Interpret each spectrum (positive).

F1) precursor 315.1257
149.0616:100[C9H9O2+] 105.0353:40[C7H5O+] 150.0644:11
What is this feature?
[M+H]+ of C18H18O5; probably Diethylene glycol dibenzoate, O=C(OCCOCCOC(=O)c1ccccc1)c1ccccc1 or a near isomer. Confidence 0.89. Retention time: 8.1 min.
Candidates for C18H18O5 [M+H]+, with the chance of each: 0.45 Diethylene glycol dibenzoate, O=C(OCCOCCOC(=O)c1ccccc1)c1ccccc1; 0.55 other

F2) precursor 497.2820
497.2830:100[C24H41N4O5S+ precursor] 365.1964:39[C21H25N4O2+] 441.2162:29[C20H33N4O5S+ (C4H8 lost)] 495.2613:17 393.1947:11[C19H29N4O3S+] 442.2209:9 366.2001:8 385.1500:6 495.3372:5 233.0779:4[C12H13N2OS+] 309.1259:4 133.0849:3 89.0637:3 121.1049:3 261.1109:3[C15H17O4+] 439.1916:3 459.2304:2 386.1586:2
Annotation?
Ion C24H41N4O5S+, likely [M+H]+ of C24H40N4O5S; structure open. This scan alone may not settle the call. Confidence 0.75. Retention time: 8.1 min.
Candidates for C24H40N4O5S [M+H]+, with the chance of each: 0.35 Cc1c(C)c(S(=O)(=O)NC(N)=NCCCC(N)C(=O)OC(C)(C)C)c(C)c2c1OC(C)(C)CC2; 0.04 Cc1c(C)c(S(=O)(=O)NC(N)=NCCCCNC(=O)OC(C)(C)C)c(C)c2c1OC(C)(C)CC2; 0.61 other

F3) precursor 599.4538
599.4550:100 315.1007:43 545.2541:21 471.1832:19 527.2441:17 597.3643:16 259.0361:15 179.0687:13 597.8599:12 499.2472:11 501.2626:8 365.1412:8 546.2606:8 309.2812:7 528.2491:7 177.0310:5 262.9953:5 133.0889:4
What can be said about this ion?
Tentative composition C32H64NaO8+. Another ion of the same compound would help confirm this. Retention time: 8.2 min.

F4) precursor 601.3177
601.3192:100[C28H51NaO10P+ precursor] 315.1006:34 545.2559:16[C24H43NaO10P+ (C4H8 lost)] 259.0371:15 527.2452:15[C24H41NaO9P+ (C4H10O lost)] 179.0704:12 499.2494:10 471.1809:9[C20H33NaO9P+] 599.4539:7 501.2645:5 546.2586:5 316.1047:4 528.2493:4 443.1853:3 177.0310:3 500.2502:3 472.1843:2 309.2796:2
What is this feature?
Ion C28H51NaO10P+, likely [M+Na]+ of C28H51O10P; structure open. This scan alone may not settle the call. Confidence 0.77. Retention time: 8.2 min.

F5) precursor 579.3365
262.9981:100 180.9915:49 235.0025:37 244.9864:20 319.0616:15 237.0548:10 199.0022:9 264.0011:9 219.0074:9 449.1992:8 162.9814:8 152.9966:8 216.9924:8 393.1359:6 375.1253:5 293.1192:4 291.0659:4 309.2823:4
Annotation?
Tentative composition C28H52O10P+. This scan alone may not settle the call. Retention time: 8.2 min.

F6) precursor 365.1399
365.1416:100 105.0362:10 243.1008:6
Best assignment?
Tentative composition C20H22NaO5+. This scan alone may not settle the call. Retention time: 8.3 min.

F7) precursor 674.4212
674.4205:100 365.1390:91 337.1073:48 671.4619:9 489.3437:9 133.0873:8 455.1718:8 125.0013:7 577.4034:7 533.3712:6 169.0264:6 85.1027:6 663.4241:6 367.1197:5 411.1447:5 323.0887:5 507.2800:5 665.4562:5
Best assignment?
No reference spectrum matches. Tentative formulas, best first: C38H61NO7P+ 0.10. Small ions: 85.1027 C6H13+. Retention time: 8.3 min.

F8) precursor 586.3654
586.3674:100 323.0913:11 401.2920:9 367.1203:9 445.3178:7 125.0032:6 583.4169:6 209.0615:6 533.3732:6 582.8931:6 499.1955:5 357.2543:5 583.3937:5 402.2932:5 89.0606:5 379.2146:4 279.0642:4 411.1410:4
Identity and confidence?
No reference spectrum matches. Formula: undetermined. Small ions: 89.0606 C4H9O2+. Often a marker: 89.0606 (polyethylene glycol unit); isomers are possible. Retention time: 8.4 min.

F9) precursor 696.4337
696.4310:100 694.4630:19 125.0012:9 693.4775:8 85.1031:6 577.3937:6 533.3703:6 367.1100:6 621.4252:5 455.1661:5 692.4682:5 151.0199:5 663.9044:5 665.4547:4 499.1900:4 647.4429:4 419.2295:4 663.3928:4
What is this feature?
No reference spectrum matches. Formula: undetermined. Small ions: 85.1031 C6H13+. Retention time: 8.4 min.

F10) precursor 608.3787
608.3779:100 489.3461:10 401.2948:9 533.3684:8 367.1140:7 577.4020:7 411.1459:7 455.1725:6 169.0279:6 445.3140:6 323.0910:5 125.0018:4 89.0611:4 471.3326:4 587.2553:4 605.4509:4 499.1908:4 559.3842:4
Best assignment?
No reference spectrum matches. Formula: undetermined. Small ions: 89.0611 C4H9O2+. Often a marker: 89.0611 (polyethylene glycol unit); isomers are possible. Retention time: 8.4 min.

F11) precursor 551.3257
551.3249:100[C33H44FN2O4+ precursor] 449.2557:11 477.2505:9[C30H34FO4+ (C3H10N2 lost)] 451.2696:6 549.3126:5 495.2594:4 478.2557:3 450.2607:3 421.1887:2 452.2832:1[C28H38NO4+ (C5H6FN lost)] 125.0006:1 169.0256:1[C6H5N2O4+] 496.2647:1 493.2452:1 393.1925:1 133.0859:1 213.0545:1 85.1043:1
What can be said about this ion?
Ion C33H44FN2O4+, likely [M+H]+ of C33H43FN2O4; structure open. This scan alone may not settle the call. Confidence 0.70. Retention time: 8.4 min.
Candidates for C33H43FN2O4 [M+H]+, with the chance of each: 0.27 Cc1nc2c(cc(C3CCC(C)(C)CC3)n2C)c(-c2cc(F)c3c(c2C)CCCO3)c1C(OC(C)(C)C)C(=O)O; 0.73 other

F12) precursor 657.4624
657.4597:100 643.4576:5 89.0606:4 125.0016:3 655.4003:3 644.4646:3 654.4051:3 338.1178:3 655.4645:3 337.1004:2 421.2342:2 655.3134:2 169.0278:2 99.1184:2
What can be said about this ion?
Tentative composition C34H66NaO10+. This scan alone may not settle the call. Retention time: 8.5 min.

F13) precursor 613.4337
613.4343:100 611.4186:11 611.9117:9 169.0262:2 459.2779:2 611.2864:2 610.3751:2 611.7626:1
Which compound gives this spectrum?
Tentative composition C32H62NaO9+. Another ion of the same compound would help confirm this. Retention time: 8.5 min.

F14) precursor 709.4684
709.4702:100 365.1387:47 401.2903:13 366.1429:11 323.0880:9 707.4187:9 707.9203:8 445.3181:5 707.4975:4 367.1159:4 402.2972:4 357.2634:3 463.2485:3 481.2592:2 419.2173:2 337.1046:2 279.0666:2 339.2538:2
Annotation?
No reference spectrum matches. Tentative formulas, best first: C43H65O8+ 0.09. Retention time: 8.6 min.

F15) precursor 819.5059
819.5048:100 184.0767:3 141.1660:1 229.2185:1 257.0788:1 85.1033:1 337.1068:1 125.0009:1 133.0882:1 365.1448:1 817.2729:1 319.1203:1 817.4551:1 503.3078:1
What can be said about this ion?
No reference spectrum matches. Formula: undetermined. Small ions: 141.1660 C10H21+, 85.1033 C6H13+. Retention time: 8.7 min.

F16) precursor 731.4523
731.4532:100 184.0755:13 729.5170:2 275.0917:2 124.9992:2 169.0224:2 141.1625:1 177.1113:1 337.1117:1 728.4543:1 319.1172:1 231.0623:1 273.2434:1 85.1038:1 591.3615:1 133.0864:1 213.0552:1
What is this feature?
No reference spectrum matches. Tentative formulas, best first: C38H68O11P+ 0.10. Small ions: 141.1625 C10H21+. Retention time: 8.7 min.

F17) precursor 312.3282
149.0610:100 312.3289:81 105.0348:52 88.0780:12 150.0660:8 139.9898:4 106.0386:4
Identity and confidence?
Ion formula C20H42NO+; adduct and structure open. This scan alone may not settle the call. Retention time: 8.9 min.

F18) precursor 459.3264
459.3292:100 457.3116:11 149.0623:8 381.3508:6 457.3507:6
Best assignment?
Tentative composition C30H44NaO2+. Another ion of the same compound would help confirm this. Retention time: 8.9 min.

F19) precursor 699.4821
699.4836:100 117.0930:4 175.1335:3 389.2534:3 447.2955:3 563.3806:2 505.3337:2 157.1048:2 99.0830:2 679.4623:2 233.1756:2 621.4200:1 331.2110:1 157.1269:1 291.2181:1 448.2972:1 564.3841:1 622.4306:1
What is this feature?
Tentative composition C38H69NO8P+. What was isolated is the M+1 isotope of that ion. Confidence 0.52. Retention time: 9.0 min.

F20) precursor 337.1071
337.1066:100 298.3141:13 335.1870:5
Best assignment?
Tentative composition C18H18NaO5+. This scan alone may not settle the call. Retention time: 9.1 min.

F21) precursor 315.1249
149.0611:100[C9H9O2+] 105.0344:33[C7H5O+] 150.0641:10 313.3344:4
Best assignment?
[M+H]+ of C18H18O5; probably Diethylene glycol dibenzoate, O=C(OCCOCCOC(=O)c1ccccc1)c1ccccc1 or a near isomer. Confidence 0.89. Retention time: 9.1 min.
Candidates for C18H18O5 [M+H]+, with the chance of each: 0.45 Diethylene glycol dibenzoate, O=C(OCCOCCOC(=O)c1ccccc1)c1ccccc1; 0.55 other

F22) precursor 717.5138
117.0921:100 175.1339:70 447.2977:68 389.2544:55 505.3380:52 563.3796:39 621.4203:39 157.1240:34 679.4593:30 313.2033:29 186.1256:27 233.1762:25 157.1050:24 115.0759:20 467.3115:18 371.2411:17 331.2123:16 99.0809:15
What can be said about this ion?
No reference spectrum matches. Tentative formulas, best first: C39H74O9P+ 0.13. Retention time: 9.2 min.

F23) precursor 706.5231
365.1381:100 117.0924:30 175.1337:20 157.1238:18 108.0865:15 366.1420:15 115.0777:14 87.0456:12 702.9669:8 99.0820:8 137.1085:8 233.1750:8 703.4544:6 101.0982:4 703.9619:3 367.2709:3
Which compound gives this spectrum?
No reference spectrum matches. Formula: undetermined. Small ions: 137.1085 C8H13N2+, 115.0777 C6H11O2+, 87.0456 C4H7O2+. Retention time: 9.2 min.

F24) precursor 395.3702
159.1185:100[C12H15+] 145.1021:93[C11H13+] 395.3701:65[C29H47+ precursor] 147.1180:54[C11H15+] 133.1021:45[C10H13+] 131.0867:31[C10H11+] 109.1025:29[C8H13+] 95.0868:27[C7H11+] 81.0714:24[C6H9+] 105.0715:23[C8H9+] 173.1326:23[C13H17+] 107.0874:22[C8H11+] 199.1493:21[C15H19+] 157.1020:20[C12H13+] 213.1645:17[C16H21+] 135.1183:17[C10H15+] 117.0712:17[C9H9+] 161.1336:16[C12H17+]
Which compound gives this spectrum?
Ion C29H47+, likely [M+H-2H2O]+ of C29H50O2; structure open. Likely class: Steroids and steroid derivatives. Confidence 0.90. Retention time: 9.3 min.

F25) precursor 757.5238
757.5248:100[C42H75N2NaO6P+ precursor] 184.0741:6 505.3371:4 117.0923:4[C6H13O2+] 447.2982:3 186.1253:3[C11H17NNa+] 389.2510:3 563.3813:3 621.4221:2 175.1348:2 445.2300:2 157.1054:2 737.5085:2 679.4635:2 157.1249:1[C9H17O2+] 331.2094:1 564.3839:1 371.2416:1
Annotation?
Tentative composition C42H75N2NaO6P+. Another ion of the same compound would help confirm this. Confidence 0.82. Retention time: 9.4 min.

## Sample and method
Organism or sample type: Homo sapiens
Mass spectrometer: maXis
Preparation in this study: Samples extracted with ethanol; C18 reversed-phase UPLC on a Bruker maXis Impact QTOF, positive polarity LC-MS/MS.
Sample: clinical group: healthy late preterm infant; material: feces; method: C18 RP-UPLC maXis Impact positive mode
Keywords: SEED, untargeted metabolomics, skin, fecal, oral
